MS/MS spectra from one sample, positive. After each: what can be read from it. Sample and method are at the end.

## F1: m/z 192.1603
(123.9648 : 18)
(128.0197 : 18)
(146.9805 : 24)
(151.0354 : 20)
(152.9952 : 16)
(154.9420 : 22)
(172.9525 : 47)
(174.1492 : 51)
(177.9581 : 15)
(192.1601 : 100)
C9H22NO3+; most likely C9H21NO3 as [M+H]+. No structure assigned. Some main peaks are unassigned, so the spectrum may be mixed. RT = 7.4 min

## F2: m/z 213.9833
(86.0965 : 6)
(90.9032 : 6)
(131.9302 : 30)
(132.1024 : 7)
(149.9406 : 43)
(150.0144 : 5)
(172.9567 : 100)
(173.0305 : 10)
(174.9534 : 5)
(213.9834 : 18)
Likely inorganic or metal-containing ion. Estimated probability 0.80. RT = 7.2 min

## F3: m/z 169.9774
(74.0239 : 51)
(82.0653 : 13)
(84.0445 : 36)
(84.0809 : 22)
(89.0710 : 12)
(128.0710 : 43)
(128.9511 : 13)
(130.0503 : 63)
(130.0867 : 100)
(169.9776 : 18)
Low-mass fragments fit 74.0239 C2H4NO2+. RT = 7.2 min

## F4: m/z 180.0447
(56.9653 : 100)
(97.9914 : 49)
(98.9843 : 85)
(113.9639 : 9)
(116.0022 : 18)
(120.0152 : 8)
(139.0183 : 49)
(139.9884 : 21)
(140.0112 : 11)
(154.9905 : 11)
Probably not a sample metabolite as such: calcium adduct ion, CaC6H10N3O+. A better scan would help confirm this. Estimated probability 0.72. RT = 7.1 min

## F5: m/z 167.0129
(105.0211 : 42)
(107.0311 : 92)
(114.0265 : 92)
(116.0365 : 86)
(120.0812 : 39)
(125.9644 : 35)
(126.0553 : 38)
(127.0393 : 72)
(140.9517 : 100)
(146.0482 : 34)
Unknown. RT = 7.2 min

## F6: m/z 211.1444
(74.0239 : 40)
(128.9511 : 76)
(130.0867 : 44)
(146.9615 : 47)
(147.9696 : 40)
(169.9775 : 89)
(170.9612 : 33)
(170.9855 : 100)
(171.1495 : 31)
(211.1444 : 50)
Ion formula probably C11H19N2O2+. The call may need more than this one scan. Some main peaks are unassigned, so the spectrum may be mixed. RT = 7.3 min

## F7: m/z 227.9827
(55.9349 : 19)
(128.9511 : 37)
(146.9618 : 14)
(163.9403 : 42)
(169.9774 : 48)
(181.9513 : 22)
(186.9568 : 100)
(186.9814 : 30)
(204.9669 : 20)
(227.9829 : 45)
Likely inorganic or metal-containing ion. Estimated probability 0.80. RT = 7.2 min

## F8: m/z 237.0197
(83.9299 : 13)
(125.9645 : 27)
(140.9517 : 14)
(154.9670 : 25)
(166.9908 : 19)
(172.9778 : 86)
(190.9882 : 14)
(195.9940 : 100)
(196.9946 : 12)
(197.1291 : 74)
Likely metal adduct ion. Estimated probability 0.66. RT = 7.2 min

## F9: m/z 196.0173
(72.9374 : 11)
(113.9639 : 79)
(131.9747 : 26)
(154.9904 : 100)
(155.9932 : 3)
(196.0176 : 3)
Likely inorganic or metal-containing ion. Estimated probability 0.80. RT = 7.2 min

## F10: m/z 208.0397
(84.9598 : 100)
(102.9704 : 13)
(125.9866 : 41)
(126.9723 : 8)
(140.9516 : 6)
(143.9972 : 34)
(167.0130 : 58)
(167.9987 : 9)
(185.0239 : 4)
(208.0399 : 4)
Probably not a sample metabolite as such: calcium adduct ion, CaC7H10N3O2+. Estimated probability 0.60. RT = 7.2 min

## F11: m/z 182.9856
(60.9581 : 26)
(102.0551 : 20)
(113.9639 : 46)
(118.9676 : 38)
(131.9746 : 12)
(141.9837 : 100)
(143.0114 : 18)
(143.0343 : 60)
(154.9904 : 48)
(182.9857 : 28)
Likely inorganic or metal-containing ion. Estimated probability 0.80. RT = 7.1 min

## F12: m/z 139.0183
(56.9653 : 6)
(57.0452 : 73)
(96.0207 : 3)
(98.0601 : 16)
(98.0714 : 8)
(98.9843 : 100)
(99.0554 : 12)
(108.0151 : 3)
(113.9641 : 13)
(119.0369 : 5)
Low-mass fragments fit 57.0452 C2H5N2+. RT = 7.2 min

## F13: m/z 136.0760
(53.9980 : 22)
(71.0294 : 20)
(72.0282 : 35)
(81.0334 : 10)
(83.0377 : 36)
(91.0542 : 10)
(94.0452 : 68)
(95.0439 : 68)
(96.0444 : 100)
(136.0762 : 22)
The ion is C8H10NO+. RT = 7.5 min

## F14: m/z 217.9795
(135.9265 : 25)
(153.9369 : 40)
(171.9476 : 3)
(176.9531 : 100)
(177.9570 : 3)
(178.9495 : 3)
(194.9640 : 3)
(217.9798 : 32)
Likely inorganic or metal-containing ion. Estimated probability 0.80. RT = 7.1 min

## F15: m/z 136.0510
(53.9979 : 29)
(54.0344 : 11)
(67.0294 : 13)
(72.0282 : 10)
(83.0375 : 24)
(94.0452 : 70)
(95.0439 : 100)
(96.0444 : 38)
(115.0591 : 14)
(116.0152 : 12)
Ion formula probably C6H6N3O+. The call may need more than this one scan. Some main peaks are unassigned, so the spectrum may be mixed. RT = 7.1 min

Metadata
Source: Staphylococcus aureus
MS platform: Q Exactive
Preparation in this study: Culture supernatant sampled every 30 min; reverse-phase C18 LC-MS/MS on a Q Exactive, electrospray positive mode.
Sample: method: C18 reverse phase, positive ESI, Q Exactive; time: 190 min; medium: RPMI + 10% LB; strain: USA300; material: culture supernatant
Study: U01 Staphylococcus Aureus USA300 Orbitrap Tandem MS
